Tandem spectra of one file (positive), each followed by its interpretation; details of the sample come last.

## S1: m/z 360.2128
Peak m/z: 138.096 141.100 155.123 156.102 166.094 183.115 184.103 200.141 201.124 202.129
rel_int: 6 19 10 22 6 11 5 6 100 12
annotation: - [C7H13N2O+] - [C8H14NO2+] - [C14H15+] - - [C9H17N2O3+] -
Annotation: [M+H]+ of C16H29N3O6; a weak lead is Asp-Leu-Ile, CCC(C)C(NC(=O)C(CC(C)C)NC(=O)C(N)CC(=O)O)C(=O)O or something close to it. This scan alone may not settle the call. Confidence 0.51. tR 3.0 min.
Ranked candidates for C16H29N3O6 [M+H]+: 10% Asp-Ile-Ile, CCC(C)C(NC(=O)C(NC(=O)C(N)CC(=O)O)C(C)CC)C(=O)O; 7% Asp-Leu-Ile, CCC(C)C(NC(=O)C(CC(C)C)NC(=O)C(N)CC(=O)O)C(=O)O; 7% Asp-Leu-Leu, CC(C)CC(NC(=O)C(CC(C)C)NC(=O)C(N)CC(=O)O)C(=O)O; 7% Asp-Ile-Leu, CCC(C)C(NC(=O)C(N)CC(=O)O)C(=O)NC(CC(C)C)C(=O)O; 69% other

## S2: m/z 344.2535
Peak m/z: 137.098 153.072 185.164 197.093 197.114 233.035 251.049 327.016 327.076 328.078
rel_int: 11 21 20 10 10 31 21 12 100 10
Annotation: Ion formula probably C17H34N3O4+. This scan alone may not settle the call. Much of the strong signal is not assigned to this ion. tR 3.1 min.

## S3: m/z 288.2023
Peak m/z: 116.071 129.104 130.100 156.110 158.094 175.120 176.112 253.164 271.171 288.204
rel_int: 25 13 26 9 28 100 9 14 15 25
annotation: [C5H10NO2+] - - - - - - [C12H21N4O2+] - [precursor]
Annotation: [M+H]+ of C12H25N5O3; a weak lead is isoleucylarginine, CCC(C)C(N)C(=O)NC(CCCN=C(N)N)C(=O)O or something close to it. Likely class: Carboxylic acids and derivatives. Confidence 0.59. tR 3.6 min.
Ranked candidates for C12H25N5O3 [M+H]+: 24% isoleucylarginine, CCC(C)C(N)C(=O)NC(CCCN=C(N)N)C(=O)O; 14% LR dipeptide, CC(C)CC(N)C(=O)NC(CCCN=C(N)N)C(=O)O; 12% NCCCCCC(=O)NC(CCCN=C(N)N)C(=O)O; 50% other

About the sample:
Source given for the study: animalia
Mass spectrometer: maXis
Preparation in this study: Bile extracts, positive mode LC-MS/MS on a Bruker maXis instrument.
Method: positive mode LC-MS/MS, maXis
Material: bile
Project: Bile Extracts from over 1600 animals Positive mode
Tags: Bile Acids, Animals, Bile Salts
Accession: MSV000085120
